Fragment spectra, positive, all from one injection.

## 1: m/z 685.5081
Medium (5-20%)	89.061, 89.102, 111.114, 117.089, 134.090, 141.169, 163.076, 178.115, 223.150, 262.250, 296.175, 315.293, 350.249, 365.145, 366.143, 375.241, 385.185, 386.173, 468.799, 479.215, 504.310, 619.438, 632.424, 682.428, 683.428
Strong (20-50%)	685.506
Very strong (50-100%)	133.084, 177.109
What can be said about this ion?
Ion formula probably C35H73O12+. This scan alone may not settle the call. Some main peaks are unassigned, so the spectrum may be mixed. tR 7.6 min.

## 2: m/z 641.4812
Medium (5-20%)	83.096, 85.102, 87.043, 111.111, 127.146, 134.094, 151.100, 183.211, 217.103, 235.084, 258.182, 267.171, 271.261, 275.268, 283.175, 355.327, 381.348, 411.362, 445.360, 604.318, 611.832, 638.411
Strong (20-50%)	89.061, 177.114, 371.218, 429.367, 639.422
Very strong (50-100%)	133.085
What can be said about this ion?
Ion C33H69O11+, likely [M+H]+ of C33H68O11; structure open. tR 7.6 min.

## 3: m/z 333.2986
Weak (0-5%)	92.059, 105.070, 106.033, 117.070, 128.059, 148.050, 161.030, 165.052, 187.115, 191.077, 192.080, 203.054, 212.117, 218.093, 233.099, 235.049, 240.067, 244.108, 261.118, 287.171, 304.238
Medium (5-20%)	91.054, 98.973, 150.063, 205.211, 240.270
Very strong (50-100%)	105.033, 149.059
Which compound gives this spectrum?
Ion formula probably C19H41O4+. This scan alone may not settle the call. tR 7.6 min.

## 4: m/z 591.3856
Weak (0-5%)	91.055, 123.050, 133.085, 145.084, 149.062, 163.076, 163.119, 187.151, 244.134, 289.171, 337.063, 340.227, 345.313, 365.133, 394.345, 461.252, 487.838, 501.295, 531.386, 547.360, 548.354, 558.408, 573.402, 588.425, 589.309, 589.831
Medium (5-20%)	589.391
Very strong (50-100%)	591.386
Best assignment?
Ion formula probably C29H60KO9+. Another ion of the same compound would help confirm this. tR 7.7 min.

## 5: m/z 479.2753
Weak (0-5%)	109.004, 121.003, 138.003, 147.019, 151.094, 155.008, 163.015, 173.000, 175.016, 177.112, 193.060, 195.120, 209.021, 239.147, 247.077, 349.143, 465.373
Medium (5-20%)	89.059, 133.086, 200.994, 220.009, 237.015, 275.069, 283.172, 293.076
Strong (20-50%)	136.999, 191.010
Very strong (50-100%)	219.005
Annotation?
Low-mass fragments fit 133.086 C6H13O3+, 89.059 C4H9O2+. tR 7.7 min.

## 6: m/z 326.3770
Weak (0-5%)	79.051, 184.204, 185.209, 269.135
Medium (5-20%)	187.224
Very strong (50-100%)	186.221 [C12H28N+], 326.376 [C22H48N+ precursor]
Best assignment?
[M]+ of C22H48N; probably Didecyl-dimethylammonium, CCCCCCCCCC[N+](C)(C)CCCCCCCCCC or a near isomer. This scan alone may not settle the call. tR 7.7 min.
Candidates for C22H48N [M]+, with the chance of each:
- Didecyl-dimethylammonium, CCCCCCCCCC[N+](C)(C)CCCCCCCCCC (0.36)
- other (0.64)

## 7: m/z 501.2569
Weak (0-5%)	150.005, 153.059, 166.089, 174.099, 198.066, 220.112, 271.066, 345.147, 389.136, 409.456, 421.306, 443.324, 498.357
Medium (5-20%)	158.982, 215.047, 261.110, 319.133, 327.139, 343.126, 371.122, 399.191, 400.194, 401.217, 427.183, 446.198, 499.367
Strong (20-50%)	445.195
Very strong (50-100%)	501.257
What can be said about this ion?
Losses from the precursor: C4H8 to 445.195. tR 7.7 min.

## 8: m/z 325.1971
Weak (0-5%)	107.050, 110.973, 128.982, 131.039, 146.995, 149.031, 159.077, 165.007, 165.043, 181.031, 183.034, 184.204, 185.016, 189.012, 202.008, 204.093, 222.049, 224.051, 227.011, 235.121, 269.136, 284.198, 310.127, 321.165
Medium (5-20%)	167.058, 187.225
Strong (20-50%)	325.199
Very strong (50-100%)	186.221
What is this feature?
Ion formula probably C16H30NaO5+. Another ion of the same compound would help confirm this. Some main peaks are unassigned, so the spectrum may be mixed. tR 7.8 min.

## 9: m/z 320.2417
Weak (0-5%)	119.003, 128.988, 129.026, 172.982, 185.048, 185.068, 225.062, 229.044, 234.072, 259.119, 283.207
Medium (5-20%)	95.995, 131.035, 145.085 [C7H13O3+], 147.037, 149.045, 161.064, 165.010, 167.059, 189.045, 203.058, 221.069, 233.071, 247.049, 249.070, 251.076
Strong (20-50%)	99.007 [C4H3O3+]
Very strong (50-100%)	89.024 [C3H5O3+]
Which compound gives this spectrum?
Ion formula probably C16H34NO5+. tR 7.8 min.

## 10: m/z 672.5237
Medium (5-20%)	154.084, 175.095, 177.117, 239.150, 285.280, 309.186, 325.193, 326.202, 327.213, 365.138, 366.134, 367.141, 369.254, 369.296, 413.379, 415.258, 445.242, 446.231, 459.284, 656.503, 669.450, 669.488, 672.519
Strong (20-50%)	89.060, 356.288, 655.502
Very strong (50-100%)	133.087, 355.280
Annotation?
Ion formula probably C34H74NO11+. This scan alone may not settle the call. tR 7.8 min.

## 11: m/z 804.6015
Medium (5-20%)	117.092, 134.085, 141.166, 164.921, 175.094, 184.073 [C9H12O4+•], 186.070, 265.161, 285.278 [C18H37O2+], 309.190 [C14H29O7+], 353.201, 355.210 [C19H31O6+], 446.240, 484.269, 503.243, 503.334, 504.323, 591.359 [C26H55O14+], 592.360, 787.570, 788.570 [C39H82NO14+ (CH4 lost)]
Strong (20-50%)	197.229, 221.132 [C17H17+], 329.300, 445.228
Very strong (50-100%)	133.085 [C6H13O3+], 177.112 [C8H17O4+], 804.601 [C40H86NO14+ precursor]
Annotation?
Ion formula probably C40H86NO14+. tR 7.9 min.
Candidates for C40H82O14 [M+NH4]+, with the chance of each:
- CCCCCCCCCCCCCCOCCOCCOCCOCCOCCOCCOCCOCCOCCOCCOCCOCCOCCO (0.20)
- other (0.80)

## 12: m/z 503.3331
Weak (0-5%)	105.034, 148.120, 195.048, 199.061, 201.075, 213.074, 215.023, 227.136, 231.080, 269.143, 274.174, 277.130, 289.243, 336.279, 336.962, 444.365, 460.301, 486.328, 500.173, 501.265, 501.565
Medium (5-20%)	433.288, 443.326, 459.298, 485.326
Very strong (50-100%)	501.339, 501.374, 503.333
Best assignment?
Ion formula probably C25H52KO7+. Another ion of the same compound would help confirm this. Some main peaks are unassigned, so the spectrum may be mixed. tR 7.9 min.

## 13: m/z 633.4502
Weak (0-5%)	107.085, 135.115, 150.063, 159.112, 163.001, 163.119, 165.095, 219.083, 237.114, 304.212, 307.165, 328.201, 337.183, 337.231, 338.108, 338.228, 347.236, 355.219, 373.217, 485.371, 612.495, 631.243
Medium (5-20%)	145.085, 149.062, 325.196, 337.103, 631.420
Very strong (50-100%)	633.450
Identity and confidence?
Low-mass fragments fit 159.112 C7H15N2O2+, 107.085 C8H11+. tR 7.9 min.

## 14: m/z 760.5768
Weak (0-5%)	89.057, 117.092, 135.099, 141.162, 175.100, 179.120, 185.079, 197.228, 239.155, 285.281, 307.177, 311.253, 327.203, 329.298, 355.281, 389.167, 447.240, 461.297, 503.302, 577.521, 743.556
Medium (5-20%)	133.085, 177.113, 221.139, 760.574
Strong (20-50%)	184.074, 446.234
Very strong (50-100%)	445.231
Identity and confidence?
Ion C38H82NO13+, likely [M+NH4]+ of C38H78O13; structure open. Some main peaks are unassigned, so the spectrum may be mixed. tR 7.9 min.

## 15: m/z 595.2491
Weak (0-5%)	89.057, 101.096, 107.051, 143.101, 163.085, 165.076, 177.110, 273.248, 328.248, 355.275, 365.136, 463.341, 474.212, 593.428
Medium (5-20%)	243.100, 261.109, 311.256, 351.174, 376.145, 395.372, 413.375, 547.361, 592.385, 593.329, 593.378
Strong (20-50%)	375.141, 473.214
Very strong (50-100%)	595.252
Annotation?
Ion formula probably C31H40NaO10+. tR 7.9 min.

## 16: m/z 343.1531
Weak (0-5%)	137.019, 164.118
Medium (5-20%)	98.980, 105.010, 134.997, 142.076, 164.081, 173.022, 199.008, 275.187
Strong (20-50%)	163.076 [C10H11O2+]
Very strong (50-100%)	105.033 [C7H5O+]
What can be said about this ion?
[M+H]+ of C20H22O5; best candidate, uncertain: Di(propylene glycol) dibenzoate, CC(COCC(C)OC(=O)c1ccccc1)OC(=O)c1ccccc1. tR 7.9 min.
Candidates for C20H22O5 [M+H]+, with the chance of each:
- Di(propylene glycol) dibenzoate, CC(COCC(C)OC(=O)c1ccccc1)OC(=O)c1ccccc1 (0.57)
- 2-(2-benzoyloxypropoxy)propyl benzoate, CC(COC(=O)c1ccccc1)OCC(C)OC(=O)c1ccccc1 (0.15)
- 3-(2-benzoyloxypropoxy)propyl benzoate, CC(COCCCOC(=O)c1ccccc1)OC(=O)c1ccccc1 (0.14)
- other (0.14)

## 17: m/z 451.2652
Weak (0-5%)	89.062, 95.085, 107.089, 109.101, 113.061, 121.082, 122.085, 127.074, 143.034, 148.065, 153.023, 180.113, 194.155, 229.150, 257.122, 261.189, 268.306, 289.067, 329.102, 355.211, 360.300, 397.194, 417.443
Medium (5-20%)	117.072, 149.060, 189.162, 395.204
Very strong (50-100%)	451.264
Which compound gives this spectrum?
Losses from the precursor: C4H8 to 395.204. Low-mass fragments fit 109.101 C8H13+, 95.085 C7H11+. tR 7.9 min.

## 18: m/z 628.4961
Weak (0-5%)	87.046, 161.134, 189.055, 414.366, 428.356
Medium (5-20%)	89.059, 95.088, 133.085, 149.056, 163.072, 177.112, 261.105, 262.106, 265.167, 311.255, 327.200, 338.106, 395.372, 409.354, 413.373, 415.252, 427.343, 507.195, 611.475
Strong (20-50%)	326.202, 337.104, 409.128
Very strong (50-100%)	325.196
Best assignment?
Ion formula probably C32H70NO10+. tR 7.9 min.

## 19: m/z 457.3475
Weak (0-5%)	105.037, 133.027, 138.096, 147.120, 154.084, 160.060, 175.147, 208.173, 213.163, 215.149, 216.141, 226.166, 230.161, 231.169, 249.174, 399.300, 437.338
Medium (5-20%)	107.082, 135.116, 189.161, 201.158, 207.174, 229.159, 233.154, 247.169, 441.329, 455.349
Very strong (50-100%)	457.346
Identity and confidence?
Low-mass fragments fit 135.116 C10H15+. tR 8.0 min.

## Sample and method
Sample origin: Homo sapiens
Mass spectrometer: maXis
Study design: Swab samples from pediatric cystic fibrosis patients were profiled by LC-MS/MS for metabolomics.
Method: maXis LC-MS/MS
Clinical group: pediatric cystic fibrosis
Data set: Pediatric CF samples
Tags: Cystic fibrosis, pediatric
